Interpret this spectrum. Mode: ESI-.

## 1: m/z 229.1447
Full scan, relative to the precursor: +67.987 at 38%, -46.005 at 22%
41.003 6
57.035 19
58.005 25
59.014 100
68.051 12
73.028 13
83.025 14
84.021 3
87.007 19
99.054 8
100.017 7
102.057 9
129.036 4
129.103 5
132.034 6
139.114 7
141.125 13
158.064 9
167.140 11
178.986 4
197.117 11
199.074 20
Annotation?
Ion formula probably C12H21O4-. Confidence 0.72. Retention 51 s. Collision energy 20.
Peaks:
  41.003 C2HO- (loss of C10H20O3)
  57.035 C3H5O- (loss of C9H16O3)
  59.014 C2H3O2- (loss of C10H18O2)
  73.028 C3H5O2- (loss of C9H16O2)
  87.007 C3H3O3- (loss of C9H18O)
  139.114 C9H15O- (loss of C3H6O3)
  197.117 C11H17O3- (loss of CH4O)

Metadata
Study organism: Mesocricetus auratus
Instrument: Agilent 6545 QTOF
Study design: Untargeted lipidomics of Syrian hamster brain across hibernation stages: torpor, arousal and euthermic control. The study uses iterative MS/MS to annotate brain lipids and re-identify a methylated lysophosphatidic acid that increases in torpor.
Sample: material: Brain; chromatography: Reversed phase; Agilent InfinityLab Poroshell 120 EC-C18 (100 x 3mm,2.7um)
Data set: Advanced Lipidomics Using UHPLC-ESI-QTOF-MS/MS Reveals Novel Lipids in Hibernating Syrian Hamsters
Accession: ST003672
